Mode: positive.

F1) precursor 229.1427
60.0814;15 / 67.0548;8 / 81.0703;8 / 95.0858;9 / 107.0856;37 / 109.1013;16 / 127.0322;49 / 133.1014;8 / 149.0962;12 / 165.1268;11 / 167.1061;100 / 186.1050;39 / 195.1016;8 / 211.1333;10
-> Ion C12H21O4+, likely [M+H]+ of C12H20O4; structure open. Estimated probability 0.84. Elutes at 479 s.
Assigned peaks: 67.0548: C5H7+; 81.0703: C6H9+; 95.0858: C7H11+; 107.0856: C8H11+; 109.1013: C8H13+; 133.1014: C10H13+; 149.0962: C10H13O+; 165.1268: C11H17O+; 167.1061: C10H15O2+; 195.1016: C11H15O3+; 211.1333: C12H19O3+

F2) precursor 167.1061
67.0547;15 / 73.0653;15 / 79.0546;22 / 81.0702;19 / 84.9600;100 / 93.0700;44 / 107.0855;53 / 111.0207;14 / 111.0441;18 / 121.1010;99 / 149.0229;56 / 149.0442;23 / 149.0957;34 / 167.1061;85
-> Ion C10H15O2+, likely [M+H]+ of C10H14O2; structure open. Estimated probability 0.80. Elutes at 471 s.
Ranked candidates for C10H14O2 [M+H]+: 18% C=C(C)C1CC(=O)C2(C)OC2C1; 11% Nepetalactone, CC1=COC(=O)C2C(C)CCC12; 7% Wine lactone, CC1=CC2OC(=O)C(C)C2CC1; 64% none of these
Assigned peaks: 67.0547: C5H7+; 73.0653: C4H9O+; 79.0546: C6H7+; 81.0702: C6H9+; 93.0700: C7H9+; 107.0855: C8H11+; 111.0441: C6H7O2+; 121.1010: C9H13+; 149.0957: C10H13O+; 167.1061: C10H15O2+ precursor

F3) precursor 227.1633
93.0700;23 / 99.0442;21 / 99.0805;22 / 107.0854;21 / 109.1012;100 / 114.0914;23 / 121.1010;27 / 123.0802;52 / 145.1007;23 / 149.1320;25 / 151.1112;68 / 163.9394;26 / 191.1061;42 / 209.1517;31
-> Ion C13H23O3+, likely [M+H]+ of C13H22O3; structure open. Estimated probability 0.86. Elutes at 462 s.
Ranked candidates for C13H22O3 [M+H]+: 19% 6,6-dimethyl-2,5,10-undecanetrione, CC(=O)CCCC(C)(C)C(=O)CCC(C)=O; 81% none of these
Assigned peaks: 93.0700: C7H9+; 99.0442: C5H7O2+; 99.0805: C6H11O+; 107.0854: C8H11+; 109.1012: C8H13+; 121.1010: C9H13+; 123.0802: C8H11O+; 145.1007: C11H13+; 149.1320: C11H17+; 151.1112: C10H15O+

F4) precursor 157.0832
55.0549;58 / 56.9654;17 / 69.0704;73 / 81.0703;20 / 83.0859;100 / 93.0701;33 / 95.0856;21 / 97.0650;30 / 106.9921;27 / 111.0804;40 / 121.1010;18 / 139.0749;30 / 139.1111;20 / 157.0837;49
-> Ion formula probably C6H14NaO3+. This scan alone may not settle the call. Estimated probability 0.87. Elutes at 467 s.
Assigned peaks: 55.0549: C4H7+; 69.0704: C5H9+; 81.0703: C6H9+; 83.0859: C6H11+; 97.0650: C6H9O+; 157.0837: C6H14NaO3+ precursor

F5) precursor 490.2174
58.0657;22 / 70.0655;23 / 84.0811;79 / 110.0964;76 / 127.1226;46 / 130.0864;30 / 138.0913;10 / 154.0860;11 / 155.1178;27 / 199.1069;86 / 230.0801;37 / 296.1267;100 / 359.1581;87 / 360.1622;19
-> Tentative formulas, best first: C25H36N3O3S2+ (score 0.09, explains 98%). Fragments with one fitting formula: 155.1178 C8H15N2O+, 154.0860 C8H12NO2+, 138.0913 C8H12NO+, 130.0864 C6H12NO2+, 127.1226 C7H15N2+, 110.0964 C7H12N+, 84.0811 C5H10N+, 70.0655 C4H8N+, 58.0657 C3H8N+. Elutes at 460 s.

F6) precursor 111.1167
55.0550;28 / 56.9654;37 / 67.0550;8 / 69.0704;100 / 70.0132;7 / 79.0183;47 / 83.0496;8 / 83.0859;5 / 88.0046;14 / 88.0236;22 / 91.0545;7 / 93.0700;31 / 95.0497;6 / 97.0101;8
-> Ion formula C8H15+; adduct and structure open. This scan alone may not settle the call. Elutes at 477 s.

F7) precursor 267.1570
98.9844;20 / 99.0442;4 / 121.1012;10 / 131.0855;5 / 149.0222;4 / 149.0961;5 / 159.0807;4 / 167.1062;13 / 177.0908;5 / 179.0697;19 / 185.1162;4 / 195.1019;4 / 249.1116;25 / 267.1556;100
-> Mass differences fit C6H10O4 to 121.1012. Fragments with one fitting formula: 99.0442 C5H7O2+. Elutes at 463 s.

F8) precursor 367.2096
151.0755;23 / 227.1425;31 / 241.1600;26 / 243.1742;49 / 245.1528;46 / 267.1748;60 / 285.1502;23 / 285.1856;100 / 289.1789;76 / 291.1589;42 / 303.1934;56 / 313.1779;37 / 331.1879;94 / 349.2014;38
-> Ion C20H31O6+, likely [M+H]+ of C20H30O6; structure open. Estimated probability 0.85. Elutes at 479 s.
Assigned peaks: 151.0755: C9H11O2+; 243.1742: C17H23O+; 245.1528: C16H21O2+; 267.1748: C19H23O+; 285.1856: C19H25O2+; 289.1789: C18H25O3+; 291.1589: C17H23O4+; 349.2014: C20H29O5+

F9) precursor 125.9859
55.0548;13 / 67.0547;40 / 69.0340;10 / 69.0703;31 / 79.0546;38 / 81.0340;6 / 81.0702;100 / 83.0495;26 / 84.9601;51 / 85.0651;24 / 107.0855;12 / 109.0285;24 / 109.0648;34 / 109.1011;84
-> Reads as calcium adduct ion (CaC3H4NO2+). This scan alone may not settle the call. Estimated probability 0.77. Elutes at 465 s.

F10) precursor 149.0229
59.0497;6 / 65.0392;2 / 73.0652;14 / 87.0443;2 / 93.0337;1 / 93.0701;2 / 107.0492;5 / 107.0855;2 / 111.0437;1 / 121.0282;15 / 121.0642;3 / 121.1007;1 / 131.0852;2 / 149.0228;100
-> Ion formula C8H5O3+; adduct and structure open. This scan alone may not settle the call. Elutes at 458 s.

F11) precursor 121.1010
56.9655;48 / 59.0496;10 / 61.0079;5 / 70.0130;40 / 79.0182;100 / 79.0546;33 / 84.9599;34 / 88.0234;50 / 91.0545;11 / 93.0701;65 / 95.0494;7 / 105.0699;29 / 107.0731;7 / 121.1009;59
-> Ion formula C9H13+; adduct and structure open. This scan alone may not settle the call. Much of the strong signal is not assigned to this ion. Elutes at 460 s.

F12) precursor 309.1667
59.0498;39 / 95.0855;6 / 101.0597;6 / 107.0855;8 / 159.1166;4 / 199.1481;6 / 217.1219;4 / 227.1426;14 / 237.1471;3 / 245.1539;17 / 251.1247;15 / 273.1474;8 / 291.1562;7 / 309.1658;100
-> Mass differences fit H2O to 291.1562, 2 H2O to 273.1474. Fragments with one fitting formula: 159.1166 C12H15+, 107.0855 C8H11+, 101.0597 C5H9O2+, 95.0855 C7H11+, 59.0498 C3H7O+. Elutes at 472 s.

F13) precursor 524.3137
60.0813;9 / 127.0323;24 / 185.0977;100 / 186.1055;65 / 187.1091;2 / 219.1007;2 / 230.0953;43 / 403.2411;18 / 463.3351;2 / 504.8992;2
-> Tentative formulas, best first: C27H46N3O5S+ (score 0.23, explains 78%). Fragments with one fitting formula: 60.0813 C3H10N+. Elutes at 464 s.

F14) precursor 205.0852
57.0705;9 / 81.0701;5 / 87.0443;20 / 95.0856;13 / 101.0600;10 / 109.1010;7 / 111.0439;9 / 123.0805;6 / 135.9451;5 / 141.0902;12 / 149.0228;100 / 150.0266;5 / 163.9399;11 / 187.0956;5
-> Tentatively Monobutyl phthalate, CCCCOC(=O)c1ccccc1C(=O)O (C12H14O4, [M+H-H2O]+). Estimated probability 0.60. Elutes at 456 s.
Ranked candidates for C12H14O4 [M+H-H2O]+: 60% Monobutyl phthalate, CCCCOC(=O)c1ccccc1C(=O)O; 40% none of these
Assigned peaks: 57.0705: C4H9+; 81.0701: C6H9+; 87.0443: C4H7O2+; 101.0600: C5H9O2+; 111.0439: C6H7O2+; 123.0805: C8H11O+; 149.0228: C8H5O3+

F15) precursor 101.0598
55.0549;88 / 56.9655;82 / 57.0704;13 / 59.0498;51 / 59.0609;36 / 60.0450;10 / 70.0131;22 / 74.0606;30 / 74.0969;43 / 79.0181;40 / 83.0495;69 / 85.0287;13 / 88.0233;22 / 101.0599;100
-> Ion formula C5H9O2+; adduct and structure open. This scan alone may not settle the call. Elutes at 460 s.

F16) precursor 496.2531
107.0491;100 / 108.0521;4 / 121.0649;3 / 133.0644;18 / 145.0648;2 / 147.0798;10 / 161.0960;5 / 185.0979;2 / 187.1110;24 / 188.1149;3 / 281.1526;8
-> Tentatively OCC1OC(OC(CCc2ccc(O)cc2)CC(O)CCc2ccc(O)cc2)C(O)C(O)C1O or a related isomer (C25H34O9, [M+NH4]+). Estimated probability 0.52. Elutes at 473 s.
Ranked candidates for C25H34O9 [M+NH4]+: 52% OCC1OC(OC(CCc2ccc(O)cc2)CC(O)CCc2ccc(O)cc2)C(O)C(O)C1O; 6% OCC1OC(OC(CCc2ccc(O)cc2)C(O)CCCc2ccc(O)cc2)C(O)C(O)C1O; 42% none of these
Assigned peaks: 107.0491: C7H7O+; 133.0644: C9H9O+; 147.0798: C10H11O+; 161.0960: C11H13O+; 187.1110: C13H15O+

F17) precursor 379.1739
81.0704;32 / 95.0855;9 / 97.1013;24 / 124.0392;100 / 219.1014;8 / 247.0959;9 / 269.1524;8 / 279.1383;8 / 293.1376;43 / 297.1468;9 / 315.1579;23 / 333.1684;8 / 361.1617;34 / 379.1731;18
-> Ion formula C20H27O7+; adduct and structure open. Elutes at 473 s.

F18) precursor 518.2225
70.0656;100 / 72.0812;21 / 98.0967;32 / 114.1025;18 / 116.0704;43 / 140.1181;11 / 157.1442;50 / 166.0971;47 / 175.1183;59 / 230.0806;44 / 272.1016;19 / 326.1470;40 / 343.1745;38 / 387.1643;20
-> Tentative formulas, best first: C24H32N5O8+ (score 0.08, explains 100%). Fragments with one fitting formula: 166.0971 C8H12N3O+, 157.1442 C7H17N4+, 140.1181 C7H14N3+, 116.0704 C5H10NO2+, 114.1025 C5H12N3+, 98.0967 C6H12N+, 72.0812 C4H10N+, 70.0656 C4H8N+. Elutes at 457 s.

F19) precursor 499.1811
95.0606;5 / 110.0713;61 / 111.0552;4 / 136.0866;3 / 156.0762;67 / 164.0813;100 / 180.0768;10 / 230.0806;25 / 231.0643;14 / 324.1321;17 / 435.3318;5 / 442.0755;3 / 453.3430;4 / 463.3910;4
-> Fragments with one fitting formula: 156.0762 C6H10N3O2+, 110.0713 C5H8N3+. Elutes at 457 s.

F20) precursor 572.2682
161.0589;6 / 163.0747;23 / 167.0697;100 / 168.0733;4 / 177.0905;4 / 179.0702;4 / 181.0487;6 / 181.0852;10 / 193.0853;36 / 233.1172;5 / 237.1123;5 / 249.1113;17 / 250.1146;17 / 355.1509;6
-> Tentatively Ssioriside, COc1cc(CC(CO)C(COC2OCC(O)C(O)C2O)Cc2cc(OC)c(O)c(OC)c2)cc(OC)c1O or a related isomer (C27H38O12, [M+NH4]+). Class: Lignan glycosides. Estimated probability 0.67. Elutes at 462 s.
Ranked candidates for C27H38O12 [M+NH4]+: 67% Ssioriside, COc1cc(CC(CO)C(COC2OCC(O)C(O)C2O)Cc2cc(OC)c(O)c(OC)c2)cc(OC)c1O; 33% none of these
Assigned peaks: 161.0589: C10H9O2+; 163.0747: C10H11O2+; 167.0697: C9H11O3+; 177.0905: C11H13O2+; 179.0702: C10H11O3+; 181.0487: C9H9O4+; 181.0852: C10H13O3+; 193.0853: C11H13O3+; 233.1172: C14H17O3+; 237.1123: C13H17O4+; 249.1113: C14H17O4+

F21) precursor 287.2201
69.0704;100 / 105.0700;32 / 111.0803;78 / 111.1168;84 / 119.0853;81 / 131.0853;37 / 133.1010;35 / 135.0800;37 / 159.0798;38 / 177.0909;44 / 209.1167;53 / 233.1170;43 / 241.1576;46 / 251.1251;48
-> Ion formula probably C16H31O4+. Estimated probability 0.83. Elutes at 475 s.
Assigned peaks: 69.0704: C5H9+; 105.0700: C8H9+; 111.0803: C7H11O+; 111.1168: C8H15+; 119.0853: C9H11+; 131.0853: C10H11+; 133.1010: C10H13+; 135.0800: C9H11O+

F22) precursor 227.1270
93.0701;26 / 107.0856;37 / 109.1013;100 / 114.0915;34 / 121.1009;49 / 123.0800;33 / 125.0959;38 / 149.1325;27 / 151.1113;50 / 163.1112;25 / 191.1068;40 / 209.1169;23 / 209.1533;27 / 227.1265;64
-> Ion C12H19O4+, likely [M+H]+ of C12H18O4; structure open. Estimated probability 0.88. Elutes at 469 s.
Assigned peaks: 93.0701: C7H9+; 107.0856: C8H11+; 109.1013: C8H13+; 121.1009: C9H13+; 123.0800: C8H11O+; 125.0959: C8H13O+; 149.1325: C11H17+; 151.1113: C10H15O+; 163.1112: C11H15O+; 191.1068: C12H15O2+; 209.1169: C12H17O3+; 227.1265: C12H19O4+ precursor

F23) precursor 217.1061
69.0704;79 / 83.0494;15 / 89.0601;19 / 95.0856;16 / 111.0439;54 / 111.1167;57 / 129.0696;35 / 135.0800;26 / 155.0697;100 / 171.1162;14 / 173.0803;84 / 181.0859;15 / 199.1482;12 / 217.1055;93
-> Ion C10H17O5+, likely [M+H]+ of C10H16O5; structure open. Estimated probability 0.83. Elutes at 479 s.
Ranked candidates: 30% Lactone G (AA-DEG), O=C1CCCCC(=O)OCCOCCO1 as [M+H]+; 10% bis(2-hydroxyethyl) hexanedioate, O=C(CCCCC(=O)OCCO)OCCO as [M+H-H2O]+; 3% 6-[2-(2-hydroxyethoxy)ethoxy]-6-oxohexanoic acid, O=C(O)CCCCC(=O)OCCOCCO as [M+H-H2O]+; 57% none of these
Assigned peaks: 69.0704: C5H9+; 83.0494: C5H7O+; 89.0601: C4H9O2+; 95.0856: C7H11+; 111.0439: C6H7O2+; 111.1167: C8H15+; 135.0800: C9H11O+; 155.0697: C8H11O3+; 173.0803: C8H13O4+; 181.0859: C10H13O3+; 217.1055: C10H17O5+ precursor

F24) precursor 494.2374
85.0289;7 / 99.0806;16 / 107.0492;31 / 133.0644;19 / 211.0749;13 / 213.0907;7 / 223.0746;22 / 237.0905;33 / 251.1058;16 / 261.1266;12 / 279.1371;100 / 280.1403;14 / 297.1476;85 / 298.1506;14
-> Ion C25H36NO9+, likely [M+NH4]+ of C25H32O9; structure open. Estimated probability 0.98. Elutes at 475 s.
Assigned peaks: 85.0289: C4H5O2+; 99.0806: C6H11O+; 107.0492: C7H7O+; 133.0644: C9H9O+; 211.0749: C14H11O2+; 213.0907: C14H13O2+; 223.0746: C15H11O2+; 237.0905: C16H13O2+; 251.1058: C17H15O2+; 261.1266: C19H17O+; 297.1476: C19H21O3+

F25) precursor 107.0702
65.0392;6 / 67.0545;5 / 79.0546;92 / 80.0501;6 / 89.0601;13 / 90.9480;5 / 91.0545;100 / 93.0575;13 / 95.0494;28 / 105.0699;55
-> Ion formula C4H11O3+; adduct and structure open. This scan alone may not settle the call. Much of the strong signal is not assigned to this ion. Elutes at 464 s.

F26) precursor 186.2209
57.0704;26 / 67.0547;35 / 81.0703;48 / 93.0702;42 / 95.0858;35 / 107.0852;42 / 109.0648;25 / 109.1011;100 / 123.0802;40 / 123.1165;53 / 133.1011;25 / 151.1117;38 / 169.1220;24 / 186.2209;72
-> Ion formula C12H28N+; adduct and structure open. Much of the strong signal is not assigned to this ion. Elutes at 478 s.

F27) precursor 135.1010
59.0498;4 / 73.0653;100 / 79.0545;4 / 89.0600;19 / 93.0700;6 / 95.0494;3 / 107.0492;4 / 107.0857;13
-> [M+H]+ of C6H14O3, probably 2-(2-Ethoxyethoxy)ethanol, CCOCCOCCO. Estimated probability 0.79. Elutes at 470 s.
Ranked candidates for C6H14O3 [M+H]+: 79% 2-(2-Ethoxyethoxy)ethanol, CCOCCOCCO; 21% none of these
Assigned peaks: 73.0653: C4H9O+ (piece *CCOCC); 89.0600: C4H9O2+

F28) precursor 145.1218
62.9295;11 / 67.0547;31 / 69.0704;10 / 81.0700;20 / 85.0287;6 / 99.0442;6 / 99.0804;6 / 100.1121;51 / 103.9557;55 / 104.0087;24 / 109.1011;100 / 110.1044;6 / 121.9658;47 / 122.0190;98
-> Ion C8H17O2+, likely [M+H]+ of C8H16O2; structure open. Much of the strong signal is not assigned to this ion. Elutes at 456 s.

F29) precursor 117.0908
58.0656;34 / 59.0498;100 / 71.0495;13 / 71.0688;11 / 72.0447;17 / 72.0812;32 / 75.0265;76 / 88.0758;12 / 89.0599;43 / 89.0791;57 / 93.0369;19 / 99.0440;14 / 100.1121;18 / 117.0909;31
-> Ion formula C6H13O2+; adduct and structure open. Much of the strong signal is not assigned to this ion. Elutes at 465 s.

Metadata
The study covers: Bacteria, Fungi
Mass spectrometer: Q Exactive Plus
Setting: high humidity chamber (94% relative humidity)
Material: building material coupon swab
Project: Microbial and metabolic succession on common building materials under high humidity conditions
Tags: metabolomics, built environment
